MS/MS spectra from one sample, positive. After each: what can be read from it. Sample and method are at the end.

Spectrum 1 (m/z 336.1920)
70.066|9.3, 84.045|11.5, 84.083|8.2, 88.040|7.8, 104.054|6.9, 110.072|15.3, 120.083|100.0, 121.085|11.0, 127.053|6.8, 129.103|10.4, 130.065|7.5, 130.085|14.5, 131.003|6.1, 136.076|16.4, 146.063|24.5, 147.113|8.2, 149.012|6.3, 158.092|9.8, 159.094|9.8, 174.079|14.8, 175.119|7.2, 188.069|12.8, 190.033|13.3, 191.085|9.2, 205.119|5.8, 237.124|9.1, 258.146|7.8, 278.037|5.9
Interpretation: By mass alone: 88.040 C3H6NO2+, 84.045 C4H6NO+, 70.066 C4H8N+. RT 2.1 min.

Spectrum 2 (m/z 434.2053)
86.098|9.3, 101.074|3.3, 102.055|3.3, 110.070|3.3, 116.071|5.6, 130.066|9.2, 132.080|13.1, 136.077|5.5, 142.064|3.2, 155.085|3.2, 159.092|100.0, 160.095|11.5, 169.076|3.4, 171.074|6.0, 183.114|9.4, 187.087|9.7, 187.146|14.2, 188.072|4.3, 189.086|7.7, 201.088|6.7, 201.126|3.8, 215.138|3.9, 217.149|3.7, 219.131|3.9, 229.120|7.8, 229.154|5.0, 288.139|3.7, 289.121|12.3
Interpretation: By mass alone: 130.066 C9H8N+, 116.071 C5H10NO2+, 86.098 C5H12N+. RT 2.1 min.

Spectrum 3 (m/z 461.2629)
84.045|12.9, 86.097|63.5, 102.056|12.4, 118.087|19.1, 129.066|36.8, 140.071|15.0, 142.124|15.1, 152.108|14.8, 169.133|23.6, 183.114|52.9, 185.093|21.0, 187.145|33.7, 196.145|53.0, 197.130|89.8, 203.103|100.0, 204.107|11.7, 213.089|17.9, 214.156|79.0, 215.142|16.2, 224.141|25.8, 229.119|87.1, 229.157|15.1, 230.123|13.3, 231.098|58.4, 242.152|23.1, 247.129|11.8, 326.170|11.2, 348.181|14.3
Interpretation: Ion formula probably C20H37N4O8+. Confidence 0.69. RT 2.2 min.
Ranked candidates for C20H36N4O8 [M+H]+: CC(C)CC(N)C(=O)NC(C(=O)NC(CCC(=O)O)C(=O)NC(C(=O)O)C(C)C)C(C)O (in silico) (11%); CCC(C)C(N)C(=O)NC(C(=O)NC(CCC(=O)O)C(=O)NC(C(=O)O)C(C)C)C(C)O (in silico) (3%); none of these (86%)
Peak assignments: m/z 84.045 C4H6NO+; m/z 86.097 C5H12N+; m/z 102.056 C4H8NO2+; m/z 118.087 C5H12NO2+; m/z 129.066 C5H9N2O2+; m/z 140.071 C7H10NO2+; m/z 142.124 C8H16NO+; m/z 152.108 C9H14NO+; m/z 169.133 C9H17N2O+; m/z 183.114 C9H15N2O2+; m/z 185.093 C8H13N2O3+; m/z 187.145 C9H19N2O2+; m/z 196.145 C10H18N3O+; m/z 197.130 C10H17N2O2+; m/z 203.103 C8H15N2O4+; m/z 213.089 C9H13N2O4+; m/z 214.156 C10H20N3O2+; m/z 215.142 C10H19N2O3+; m/z 224.141 C11H18N3O2+; m/z 229.119 C10H17N2O4+; m/z 229.157 C11H21N2O3+; m/z 231.098 C9H15N2O5+; m/z 242.152 C11H20N3O3+; m/z 247.129 C10H19N2O5+

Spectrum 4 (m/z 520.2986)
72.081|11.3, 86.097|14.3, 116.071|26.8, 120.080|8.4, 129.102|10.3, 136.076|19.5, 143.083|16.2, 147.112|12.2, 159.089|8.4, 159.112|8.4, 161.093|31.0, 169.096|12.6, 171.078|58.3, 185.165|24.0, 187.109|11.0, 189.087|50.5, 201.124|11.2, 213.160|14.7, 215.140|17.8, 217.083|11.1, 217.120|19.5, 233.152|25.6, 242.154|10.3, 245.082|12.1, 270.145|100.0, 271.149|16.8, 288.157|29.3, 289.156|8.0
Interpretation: [M+H]+ of C22H41N5O9; a weak lead is Seryl-Threonyl-Valyl-Leucyl-Threonine, CC(C)CC(NC(=O)C(NC(=O)C(NC(=O)C(N)CO)C(C)O)C(C)C)C(=O)NC(C(=O)O)C(C)O or something close to it. Class: Carboxylic acids and derivatives. Confidence 0.51. RT 2.3 min.
Ranked candidates for C22H41N5O9 [M+H]+: Seryl-Threonyl-Valyl-Leucyl-Threonine, CC(C)CC(NC(=O)C(NC(=O)C(NC(=O)C(N)CO)C(C)O)C(C)C)C(=O)NC(C(=O)O)C(C)O (18%); none of these (82%)
Peak assignments: m/z 72.081 C4H10N+; m/z 86.097 C5H12N+; m/z 116.071 C5H10NO2+; m/z 143.083 C6H11N2O2+; m/z 159.089 C5H11N4O2+; m/z 161.093 C6H13N2O3+; m/z 171.078 C7H11N2O3+; m/z 187.109 C8H15N2O3+; m/z 201.124 C9H17N2O3+; m/z 213.160 C11H21N2O2+; m/z 215.140 C10H19N2O3+; m/z 217.083 C8H13N2O5+; m/z 217.120 C9H17N2O4+; m/z 233.152 C10H21N2O4+; m/z 245.082 C14H13O4+; m/z 270.145 C12H20N3O4+; m/z 288.157 C12H22N3O5+

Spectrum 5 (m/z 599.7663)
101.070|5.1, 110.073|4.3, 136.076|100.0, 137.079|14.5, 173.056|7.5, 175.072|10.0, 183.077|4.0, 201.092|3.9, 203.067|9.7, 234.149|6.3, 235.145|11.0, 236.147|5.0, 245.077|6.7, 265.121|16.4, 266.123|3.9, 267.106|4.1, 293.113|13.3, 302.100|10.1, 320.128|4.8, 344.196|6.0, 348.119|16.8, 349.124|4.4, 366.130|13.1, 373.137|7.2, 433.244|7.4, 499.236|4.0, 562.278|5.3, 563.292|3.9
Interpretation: By mass alone: 173.056 C6H9N2O4+, 101.070 C4H9N2O+. RT 1.9 min.

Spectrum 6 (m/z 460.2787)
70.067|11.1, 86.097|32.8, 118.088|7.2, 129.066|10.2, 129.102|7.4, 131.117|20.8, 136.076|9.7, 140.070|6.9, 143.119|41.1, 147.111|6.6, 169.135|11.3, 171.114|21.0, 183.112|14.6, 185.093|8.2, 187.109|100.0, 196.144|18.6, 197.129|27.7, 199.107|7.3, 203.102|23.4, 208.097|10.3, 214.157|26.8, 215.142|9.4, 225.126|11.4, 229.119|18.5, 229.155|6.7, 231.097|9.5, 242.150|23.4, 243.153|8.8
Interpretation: Likely formula C20H37N5O7 ([M+H]+, ion C20H38N5O7+). A better scan would help confirm this. Confidence 0.91. RT 2.3 min.
Peak assignments: m/z 86.097 C5H12N+; m/z 118.088 C5H12NO2+; m/z 143.119 C7H15N2O+; m/z 169.135 C9H17N2O+; m/z 171.114 C8H15N2O2+; m/z 185.093 C8H13N2O3+; m/z 187.109 C8H15N2O3+; m/z 196.144 C10H18N3O+; m/z 197.129 C10H17N2O2+; m/z 214.157 C10H20N3O2+; m/z 215.142 C10H19N2O3+; m/z 225.126 C11H17N2O3+; m/z 229.119 C10H17N2O4+; m/z 231.097 C4H15N4O7+; m/z 242.150 C11H20N3O3+

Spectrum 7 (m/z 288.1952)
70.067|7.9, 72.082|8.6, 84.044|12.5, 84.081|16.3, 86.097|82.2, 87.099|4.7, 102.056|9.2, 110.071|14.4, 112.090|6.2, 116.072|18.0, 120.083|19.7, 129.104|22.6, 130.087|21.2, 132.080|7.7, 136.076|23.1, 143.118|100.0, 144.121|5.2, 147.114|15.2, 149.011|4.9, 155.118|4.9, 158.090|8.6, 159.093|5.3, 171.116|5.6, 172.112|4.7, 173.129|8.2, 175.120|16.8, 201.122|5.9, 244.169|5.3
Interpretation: Ion formula probably C13H26N3O4+. Confidence 0.78. RT 2.2 min.
Peak assignments: m/z 70.067 C4H8N+; m/z 72.082 C4H10N+; m/z 84.044 C4H6NO+; m/z 84.081 C5H10N+; m/z 86.097 C5H12N+; m/z 102.056 C4H8NO2+; m/z 110.071 C5H8N3+; m/z 116.072 C5H10NO2+; m/z 130.087 C6H12NO2+; m/z 132.080 C9H10N+; m/z 143.118 C7H15N2O+; m/z 155.118 C8H15N2O+; m/z 159.093 C10H11N2+; m/z 173.129 C8H17N2O2+

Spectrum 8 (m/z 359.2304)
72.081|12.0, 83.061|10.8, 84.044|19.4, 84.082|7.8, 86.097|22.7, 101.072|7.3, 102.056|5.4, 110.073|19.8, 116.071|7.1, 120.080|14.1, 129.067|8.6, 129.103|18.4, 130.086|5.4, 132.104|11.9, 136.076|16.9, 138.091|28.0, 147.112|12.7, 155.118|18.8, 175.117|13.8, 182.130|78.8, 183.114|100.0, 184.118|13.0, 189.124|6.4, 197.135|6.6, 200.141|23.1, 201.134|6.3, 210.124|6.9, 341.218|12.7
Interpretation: [M+H]+ of C16H30N4O5; a weak lead is Gln-Val-Leu, CC(C)CC(NC(=O)C(NC(=O)C(N)CCC(N)=O)C(C)C)C(=O)O or something close to it. Confidence 0.52. RT 2.2 min.
Ranked candidates for C16H30N4O5 [M+H]+: Gln-Val-Leu, CC(C)CC(NC(=O)C(NC(=O)C(N)CCC(N)=O)C(C)C)C(=O)O (37%); Gln-Val-Ile, CCC(C)C(NC(=O)C(NC(=O)C(N)CCC(N)=O)C(C)C)C(=O)O (11%); none of these (52%)
Peak assignments: m/z 72.081 C4H10N+; m/z 83.061 C4H7N2+; m/z 84.044 C4H6NO+; m/z 84.082 C5H10N+; m/z 86.097 C5H12N+; m/z 101.072 C4H9N2O+; m/z 102.056 C4H8NO2+; m/z 110.073 C5H8N3+; m/z 116.071 C5H10NO2+; m/z 129.067 C5H9N2O2+; m/z 130.086 C6H12NO2+; m/z 138.091 C8H12NO+; m/z 182.130 C9H16N3O+; m/z 183.114 C9H15N2O2+; m/z 189.124 C8H17N2O3+; m/z 200.141 C9H18N3O2+; m/z 201.134 C8H17N4O2+; m/z 210.124 C10H16N3O2+; m/z 341.218 C16H29N4O4+

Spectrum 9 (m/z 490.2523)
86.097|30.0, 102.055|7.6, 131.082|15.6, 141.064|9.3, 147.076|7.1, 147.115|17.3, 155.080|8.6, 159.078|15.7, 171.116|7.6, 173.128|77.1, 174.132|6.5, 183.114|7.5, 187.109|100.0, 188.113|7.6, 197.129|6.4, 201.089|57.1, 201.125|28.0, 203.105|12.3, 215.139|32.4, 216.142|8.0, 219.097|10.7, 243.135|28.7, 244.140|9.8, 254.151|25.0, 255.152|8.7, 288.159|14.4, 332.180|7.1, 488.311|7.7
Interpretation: By mass alone: 102.055 C4H8NO2+, 86.097 C5H12N+. Often a marker: 86.097 (leucine or isoleucine immonium); isomers are possible. RT 1.8 min.

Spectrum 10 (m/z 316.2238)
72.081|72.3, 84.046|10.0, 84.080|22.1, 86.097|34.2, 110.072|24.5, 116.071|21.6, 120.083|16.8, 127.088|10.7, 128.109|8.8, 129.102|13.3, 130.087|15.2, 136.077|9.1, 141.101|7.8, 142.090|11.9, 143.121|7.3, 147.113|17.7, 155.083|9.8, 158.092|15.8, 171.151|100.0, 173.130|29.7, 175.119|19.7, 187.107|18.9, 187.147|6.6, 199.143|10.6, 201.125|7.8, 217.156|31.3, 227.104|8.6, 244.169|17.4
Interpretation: Likely formula C15H29N3O4 ([M+H]+, ion C15H30N3O4+). A better scan would help confirm this. Confidence 0.89. RT 2.2 min.
Peak assignments: m/z 72.081 C4H10N+; m/z 84.080 C5H10N+; m/z 86.097 C5H12N+; m/z 110.072 C5H8N3+; m/z 116.071 C5H10NO2+; m/z 127.088 C6H11N2O+; m/z 128.109 C7H14NO+; m/z 130.087 C6H12NO2+; m/z 155.083 C7H11N2O2+; m/z 171.151 C9H19N2O+; m/z 173.130 C8H17N2O2+; m/z 187.147 C9H19N2O2+; m/z 201.125 C9H17N2O3+; m/z 217.156 C10H21N2O3+

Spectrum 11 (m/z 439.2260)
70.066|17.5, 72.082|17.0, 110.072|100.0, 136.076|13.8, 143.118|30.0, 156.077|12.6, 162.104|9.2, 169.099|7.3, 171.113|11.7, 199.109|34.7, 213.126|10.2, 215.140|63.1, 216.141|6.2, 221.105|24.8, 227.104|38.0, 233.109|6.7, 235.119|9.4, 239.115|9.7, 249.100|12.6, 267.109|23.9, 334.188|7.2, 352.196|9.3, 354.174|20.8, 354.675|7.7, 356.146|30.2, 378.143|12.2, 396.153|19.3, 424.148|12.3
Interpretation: By mass alone: 72.082 C4H10N+, 70.066 C4H8N+. Often a marker: 70.066 (proline immonium); isomers are possible. RT 2.3 min.

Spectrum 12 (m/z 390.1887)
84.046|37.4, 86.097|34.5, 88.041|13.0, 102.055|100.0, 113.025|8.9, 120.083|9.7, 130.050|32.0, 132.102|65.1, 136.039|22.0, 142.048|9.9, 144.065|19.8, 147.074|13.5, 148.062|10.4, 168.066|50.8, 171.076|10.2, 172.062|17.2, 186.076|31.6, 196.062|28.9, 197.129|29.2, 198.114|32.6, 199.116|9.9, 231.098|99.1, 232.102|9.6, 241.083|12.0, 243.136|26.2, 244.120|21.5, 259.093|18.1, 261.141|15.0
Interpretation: Likely formula C16H27N3O8 ([M+H]+, ion C16H28N3O8+). Confidence 0.73. RT 1.8 min.
Peak assignments: m/z 84.046 C4H6NO+; m/z 86.097 C5H12N+; m/z 88.041 C3H6NO2+; m/z 102.055 C4H8NO2+; m/z 113.025 C5H5O3+; m/z 130.050 C5H8NO3+; m/z 132.102 C6H14NO2+; m/z 136.039 C7H6NO2+; m/z 148.062 C5H10NO4+; m/z 168.066 C8H10NO3+; m/z 171.076 C7H11N2O3+; m/z 172.062 C7H10NO4+; m/z 186.076 C8H12NO4+; m/z 196.062 C9H10NO4+; m/z 197.129 C10H17N2O2+; m/z 198.114 C10H16NO3+; m/z 231.098 C9H15N2O5+; m/z 241.083 C10H13N2O5+; m/z 243.136 C11H19N2O4+; m/z 244.120 C11H18NO5+; m/z 259.093 C10H15N2O6+

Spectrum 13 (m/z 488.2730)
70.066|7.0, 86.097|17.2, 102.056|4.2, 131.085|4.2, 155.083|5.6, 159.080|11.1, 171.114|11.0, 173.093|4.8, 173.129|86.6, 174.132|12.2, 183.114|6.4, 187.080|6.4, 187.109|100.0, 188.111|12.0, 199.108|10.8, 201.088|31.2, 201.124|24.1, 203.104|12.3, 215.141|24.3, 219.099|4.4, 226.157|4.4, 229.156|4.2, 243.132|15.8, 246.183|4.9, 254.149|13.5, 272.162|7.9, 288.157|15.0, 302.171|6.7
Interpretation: Likely formula C21H37N5O8 ([M+H]+, ion C21H38N5O8+). Confidence 0.85. RT 1.8 min.
Peak assignments: m/z 70.066 C4H8N+; m/z 86.097 C5H12N+; m/z 102.056 C4H8NO2+; m/z 155.083 C7H11N2O2+; m/z 171.114 C8H15N2O2+; m/z 173.093 C7H13N2O3+; m/z 173.129 C8H17N2O2+; m/z 183.114 C9H15N2O2+; m/z 187.109 C8H15N2O3+; m/z 199.108 C9H15N2O3+; m/z 201.088 C8H13N2O4+; m/z 201.124 C9H17N2O3+; m/z 203.104 C8H15N2O4+; m/z 215.141 C10H19N2O3+; m/z 219.099 C8H15N2O5+; m/z 226.157 C11H20N3O2+; m/z 229.156 C11H21N2O3+; m/z 243.132 C6H19N4O6+; m/z 246.183 C11H24N3O3+; m/z 254.149 C7H20N5O5+; m/z 272.162 C12H22N3O4+; m/z 288.157 C12H22N3O5+

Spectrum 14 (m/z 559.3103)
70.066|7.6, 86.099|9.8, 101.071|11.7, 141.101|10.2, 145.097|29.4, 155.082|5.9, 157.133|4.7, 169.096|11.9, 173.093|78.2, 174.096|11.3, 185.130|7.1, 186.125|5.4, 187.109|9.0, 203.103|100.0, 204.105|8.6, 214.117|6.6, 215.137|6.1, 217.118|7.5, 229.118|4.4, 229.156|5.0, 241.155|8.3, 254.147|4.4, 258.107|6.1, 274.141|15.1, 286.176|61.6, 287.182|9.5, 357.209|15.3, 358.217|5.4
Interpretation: Likely formula C24H42N6O9 ([M+H]+, ion C24H43N6O9+). Class: Polypeptides. Confidence 0.86. RT 2.1 min.
Peak assignments: m/z 70.066 C4H8N+; m/z 101.071 C4H9N2O+; m/z 145.097 C6H13N2O2+; m/z 155.082 C7H11N2O2+; m/z 173.093 C7H13N2O3+; m/z 185.130 C9H17N2O2+; m/z 186.125 C8H16N3O2+; m/z 187.109 C8H15N2O3+; m/z 203.103 C8H15N2O4+; m/z 229.156 C11H21N2O3+; m/z 254.147 C7H20N5O5+; m/z 258.107 C5H16N5O7+; m/z 274.141 C11H20N3O5+

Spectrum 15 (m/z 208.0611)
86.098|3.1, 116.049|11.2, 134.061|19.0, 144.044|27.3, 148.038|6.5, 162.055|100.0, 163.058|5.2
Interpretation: Formula candidates: C10H10NO4+, score 0.97. Top candidate: [M+H]+ of C10H9NO4. Under C10H10NO4+: fragments: 162.055 C9H8NO2+, 134.061 C8H8NO+, 116.049 C8H6N+. Losses from the precursor: CH2O2 to 162.055, CH2O2 + H2O to 144.044, C2H2O3 to 134.061. RT 1.7 min.

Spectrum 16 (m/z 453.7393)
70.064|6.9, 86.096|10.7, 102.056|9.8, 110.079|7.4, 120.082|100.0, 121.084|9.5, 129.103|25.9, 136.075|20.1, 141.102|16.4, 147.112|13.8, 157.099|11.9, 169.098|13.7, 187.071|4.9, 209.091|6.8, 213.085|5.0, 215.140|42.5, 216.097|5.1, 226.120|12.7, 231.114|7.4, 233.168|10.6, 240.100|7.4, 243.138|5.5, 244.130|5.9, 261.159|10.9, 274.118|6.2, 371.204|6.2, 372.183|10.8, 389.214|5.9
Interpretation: By mass alone: 102.056 C4H8NO2+, 86.096 C5H12N+, 70.064 C4H8N+. RT 1.9 min.

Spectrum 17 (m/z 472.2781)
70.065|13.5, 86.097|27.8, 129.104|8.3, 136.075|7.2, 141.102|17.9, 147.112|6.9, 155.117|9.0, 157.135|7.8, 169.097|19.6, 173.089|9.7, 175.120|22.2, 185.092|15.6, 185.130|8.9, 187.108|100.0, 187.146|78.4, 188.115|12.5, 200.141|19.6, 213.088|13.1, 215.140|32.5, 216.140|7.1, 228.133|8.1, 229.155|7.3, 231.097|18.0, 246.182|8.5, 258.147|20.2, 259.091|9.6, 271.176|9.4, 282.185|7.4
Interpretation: Likely formula C21H37N5O7 ([M+H]+, ion C21H38N5O7+). Class: Polypeptides. A better scan would help confirm this. Confidence 0.89. RT 1.8 min.
Ranked candidates for C21H37N5O7 [M+H]+: CC(C)CC(NC(=O)C(N)C(C)O)C(=O)NC(C)C(=O)N1CCCC1C(=O)NC(C)C(=O)O (in silico) (14%); none of these (86%)
Peak assignments: m/z 70.065 C4H8N+; m/z 86.097 C5H12N+; m/z 157.135 C8H17N2O+; m/z 185.130 C9H17N2O2+; m/z 187.108 C8H15N2O3+; m/z 187.146 C9H19N2O2+; m/z 188.115 C6H14N5O2+; m/z 200.141 C9H18N3O2+; m/z 213.088 C9H13N2O4+; m/z 215.140 C10H19N2O3+; m/z 216.140 C14H18NO+; m/z 228.133 C5H18N5O5+; m/z 229.155 C11H21N2O3+; m/z 246.182 C11H24N3O3+; m/z 258.147 C11H20N3O4+

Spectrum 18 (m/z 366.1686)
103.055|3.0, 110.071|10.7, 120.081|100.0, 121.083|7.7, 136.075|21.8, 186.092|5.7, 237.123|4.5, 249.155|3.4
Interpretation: Ion formula probably C17H24N3O6+. Confidence 0.59. RT 1.7 min.
Peak assignments: m/z 110.071 C5H8N3+; m/z 186.092 C12H12NO+

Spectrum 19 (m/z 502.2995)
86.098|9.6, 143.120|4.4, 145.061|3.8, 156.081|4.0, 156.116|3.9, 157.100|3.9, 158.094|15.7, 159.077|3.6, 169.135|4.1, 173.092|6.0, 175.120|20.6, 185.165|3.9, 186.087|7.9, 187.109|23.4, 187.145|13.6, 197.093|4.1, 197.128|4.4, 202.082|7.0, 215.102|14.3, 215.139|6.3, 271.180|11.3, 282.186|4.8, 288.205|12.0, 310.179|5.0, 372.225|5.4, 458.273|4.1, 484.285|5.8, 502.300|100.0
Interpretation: Likely formula C21H39N7O7 ([M+H]+, ion C21H40N7O7+). Confidence 0.77. RT 2.1 min.
Peak assignments: m/z 86.098 C5H12N+; m/z 143.120 C7H15N2O+; m/z 145.061 C5H9N2O3+; m/z 156.081 C11H10N+; m/z 158.094 C6H12N3O2+; m/z 159.077 C6H11N2O3+; m/z 169.135 C9H17N2O+; m/z 185.165 C10H21N2O+; m/z 187.109 C8H15N2O3+; m/z 187.145 C9H19N2O2+; m/z 197.093 C9H13N2O3+; m/z 288.205 C12H26N5O3+; m/z 310.179 C15H24N3O4+; m/z 458.273 C19H36N7O6+; m/z 502.300 C21H40N7O7+ precursor

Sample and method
Source: Mus musculus
Acquired on: impact
Study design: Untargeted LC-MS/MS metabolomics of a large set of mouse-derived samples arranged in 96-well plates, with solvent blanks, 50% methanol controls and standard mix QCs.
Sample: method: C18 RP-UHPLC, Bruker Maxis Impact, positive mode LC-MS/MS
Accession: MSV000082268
